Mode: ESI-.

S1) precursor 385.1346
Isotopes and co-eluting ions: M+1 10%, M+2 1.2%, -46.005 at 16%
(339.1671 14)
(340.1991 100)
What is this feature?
Composition C14H25O12-; not identified further. This ion alone may not settle the call. Much of the strong signal is not assigned to this ion. tR 25.0 min. Energy setting: 35.

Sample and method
Listed for the study as a whole: Petroselinum crispum, blank sample
Instrument: LTQ-FT (Thermo Fisher Scientific)
Sample metadata: organism: Petroselinum crispum; cultivar: Paramount; treatment: cultivation shelf grown; tissue: shoot
Study: LC-MS analysis of parsley
Repository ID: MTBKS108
